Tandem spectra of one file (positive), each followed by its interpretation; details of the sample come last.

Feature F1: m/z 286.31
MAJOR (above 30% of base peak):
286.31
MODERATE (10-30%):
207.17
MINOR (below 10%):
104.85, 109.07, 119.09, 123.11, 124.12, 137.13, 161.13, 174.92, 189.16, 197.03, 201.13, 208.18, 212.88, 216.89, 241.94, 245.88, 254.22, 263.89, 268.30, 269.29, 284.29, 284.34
Best ion formula, uncertain: C18H40NO+. A better scan would help confirm this. Observed at 594 s.

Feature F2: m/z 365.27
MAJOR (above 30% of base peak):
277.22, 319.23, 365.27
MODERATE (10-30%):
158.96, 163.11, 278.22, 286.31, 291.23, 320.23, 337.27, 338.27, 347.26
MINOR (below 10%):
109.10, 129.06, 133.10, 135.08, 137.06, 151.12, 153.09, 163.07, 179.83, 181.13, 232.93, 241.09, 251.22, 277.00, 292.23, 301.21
Best ion formula, uncertain: C22H37O4+. Estimated probability 0.82. Observed at 443 s.

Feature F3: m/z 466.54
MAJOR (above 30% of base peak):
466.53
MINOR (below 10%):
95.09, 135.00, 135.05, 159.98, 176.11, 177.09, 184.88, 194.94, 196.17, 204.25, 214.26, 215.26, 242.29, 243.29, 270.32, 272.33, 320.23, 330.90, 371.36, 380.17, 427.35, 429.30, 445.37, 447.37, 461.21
Best ion formula, uncertain: C32H68N+. Observed at 558 s.

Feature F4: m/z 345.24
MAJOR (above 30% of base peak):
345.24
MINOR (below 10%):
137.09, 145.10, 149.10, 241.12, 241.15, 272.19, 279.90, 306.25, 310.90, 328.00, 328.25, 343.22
Best ion formula, uncertain: C22H33O3+. A better scan would help confirm this. Observed at 446 s.

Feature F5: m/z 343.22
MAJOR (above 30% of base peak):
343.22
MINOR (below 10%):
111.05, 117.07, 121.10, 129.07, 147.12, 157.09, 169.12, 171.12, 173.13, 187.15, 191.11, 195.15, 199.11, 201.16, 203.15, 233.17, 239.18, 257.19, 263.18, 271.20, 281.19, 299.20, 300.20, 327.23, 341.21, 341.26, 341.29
Best ion formula, uncertain: C22H31O3+. A better scan would help confirm this. Observed at 463 s.

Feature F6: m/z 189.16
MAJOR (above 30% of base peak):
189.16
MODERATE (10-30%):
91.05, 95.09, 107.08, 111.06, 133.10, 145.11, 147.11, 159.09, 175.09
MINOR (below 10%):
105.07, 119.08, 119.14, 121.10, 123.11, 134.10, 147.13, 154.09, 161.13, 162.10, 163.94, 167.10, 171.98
Best ion formula, uncertain: C14H21+. Another ion of the same compound would help confirm this. Observed at 456 s.

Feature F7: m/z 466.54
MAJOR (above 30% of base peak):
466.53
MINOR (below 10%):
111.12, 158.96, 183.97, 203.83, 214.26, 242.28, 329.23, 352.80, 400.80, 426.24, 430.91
Best ion formula, uncertain: C32H68N+. A better scan would help confirm this. Observed at 590 s.

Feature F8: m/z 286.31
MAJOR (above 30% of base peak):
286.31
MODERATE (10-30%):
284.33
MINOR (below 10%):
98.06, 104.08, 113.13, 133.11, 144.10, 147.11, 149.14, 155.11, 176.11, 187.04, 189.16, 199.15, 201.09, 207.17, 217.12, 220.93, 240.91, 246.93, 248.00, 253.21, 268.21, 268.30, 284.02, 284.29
Best ion formula, uncertain: C18H40NO+. A better scan would help confirm this. Observed at 440 s.

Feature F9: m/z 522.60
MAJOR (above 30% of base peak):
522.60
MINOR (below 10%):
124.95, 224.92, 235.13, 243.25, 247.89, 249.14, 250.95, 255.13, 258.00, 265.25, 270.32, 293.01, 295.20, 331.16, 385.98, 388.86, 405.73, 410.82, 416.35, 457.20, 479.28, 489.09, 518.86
Best ion formula, uncertain: C36H76N+. A better scan would help confirm this. Observed at 531 s.

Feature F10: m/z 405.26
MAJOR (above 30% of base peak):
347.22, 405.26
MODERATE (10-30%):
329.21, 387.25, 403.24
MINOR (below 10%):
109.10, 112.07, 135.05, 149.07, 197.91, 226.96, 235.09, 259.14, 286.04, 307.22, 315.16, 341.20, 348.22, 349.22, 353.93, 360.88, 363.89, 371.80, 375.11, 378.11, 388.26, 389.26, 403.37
Best ion formula, uncertain: C22H38NaO5+. Observed at 437 s.

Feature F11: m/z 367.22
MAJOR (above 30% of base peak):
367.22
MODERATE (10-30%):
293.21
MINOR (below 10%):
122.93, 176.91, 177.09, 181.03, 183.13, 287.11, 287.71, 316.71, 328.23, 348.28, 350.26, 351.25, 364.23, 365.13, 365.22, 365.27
Best ion formula, uncertain: C22H32NaO3+. Another ion of the same compound would help confirm this. Observed at 458 s.

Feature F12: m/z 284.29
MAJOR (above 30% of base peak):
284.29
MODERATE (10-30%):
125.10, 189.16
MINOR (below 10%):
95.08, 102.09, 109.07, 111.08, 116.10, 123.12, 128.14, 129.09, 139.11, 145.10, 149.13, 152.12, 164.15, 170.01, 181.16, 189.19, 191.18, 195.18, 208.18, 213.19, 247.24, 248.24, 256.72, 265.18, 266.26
Best ion formula, uncertain: C18H38NO+. A better scan would help confirm this. Observed at 549 s.

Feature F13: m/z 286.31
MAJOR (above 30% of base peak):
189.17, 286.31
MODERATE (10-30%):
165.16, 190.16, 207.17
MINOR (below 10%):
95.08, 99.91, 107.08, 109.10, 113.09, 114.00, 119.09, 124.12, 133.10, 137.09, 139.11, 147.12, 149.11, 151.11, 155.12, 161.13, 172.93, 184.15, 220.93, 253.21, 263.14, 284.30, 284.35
Best ion formula, uncertain: C18H40NO+. A better scan would help confirm this. Observed at 533 s.

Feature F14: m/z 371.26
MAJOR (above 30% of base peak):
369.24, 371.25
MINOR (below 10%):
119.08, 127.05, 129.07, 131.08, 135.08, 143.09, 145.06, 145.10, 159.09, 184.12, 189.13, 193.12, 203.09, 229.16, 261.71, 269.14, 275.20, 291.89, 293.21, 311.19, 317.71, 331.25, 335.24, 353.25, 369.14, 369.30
Best ion formula, uncertain: C24H35O3+. A better scan would help confirm this. Observed at 485 s.

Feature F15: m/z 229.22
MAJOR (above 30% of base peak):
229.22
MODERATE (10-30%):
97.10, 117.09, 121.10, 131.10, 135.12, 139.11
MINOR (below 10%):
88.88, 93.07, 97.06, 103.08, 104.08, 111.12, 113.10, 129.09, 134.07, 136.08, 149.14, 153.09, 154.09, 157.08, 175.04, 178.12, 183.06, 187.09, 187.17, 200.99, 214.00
Best ion formula, uncertain: C14H29O2+. Observed at 471 s.

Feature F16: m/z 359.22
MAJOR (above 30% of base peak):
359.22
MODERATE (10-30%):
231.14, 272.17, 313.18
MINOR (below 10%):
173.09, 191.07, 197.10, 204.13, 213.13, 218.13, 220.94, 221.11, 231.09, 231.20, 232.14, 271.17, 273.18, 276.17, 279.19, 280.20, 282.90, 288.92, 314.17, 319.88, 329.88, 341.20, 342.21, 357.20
Best ion formula, uncertain: C20H32NaO4+. Another ion of the same compound would help confirm this. Estimated probability 0.85. Observed at 422 s.

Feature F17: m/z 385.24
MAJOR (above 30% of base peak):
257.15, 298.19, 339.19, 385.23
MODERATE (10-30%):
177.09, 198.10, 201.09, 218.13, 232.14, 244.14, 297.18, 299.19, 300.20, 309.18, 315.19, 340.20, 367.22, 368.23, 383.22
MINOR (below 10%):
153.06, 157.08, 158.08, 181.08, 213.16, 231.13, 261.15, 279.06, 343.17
Best ion formula, uncertain: C22H34NaO4+. Estimated probability 0.62. Observed at 449 s.

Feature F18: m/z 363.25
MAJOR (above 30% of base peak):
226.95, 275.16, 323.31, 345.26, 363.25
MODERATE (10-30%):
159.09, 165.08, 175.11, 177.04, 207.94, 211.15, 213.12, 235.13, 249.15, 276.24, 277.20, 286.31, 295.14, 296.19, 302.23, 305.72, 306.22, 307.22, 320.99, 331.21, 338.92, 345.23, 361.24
Best ion formula, uncertain: C20H36NaO4+. A better scan would help confirm this. Observed at 493 s.

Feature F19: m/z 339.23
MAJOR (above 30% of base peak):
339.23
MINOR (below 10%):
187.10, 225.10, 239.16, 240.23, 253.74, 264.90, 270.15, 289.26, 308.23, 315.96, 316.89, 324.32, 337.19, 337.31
Best ion formula, uncertain: C21H32NaO2+. Another ion of the same compound would help confirm this. Observed at 546 s.

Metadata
Source: Cyanobacteria
MS platform: maXis
Preparation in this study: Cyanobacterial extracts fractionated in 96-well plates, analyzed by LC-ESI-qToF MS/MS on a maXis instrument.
Run details: method: LC-ESI-qToF MS/MS, maXis
Data set: Cyanobacteria
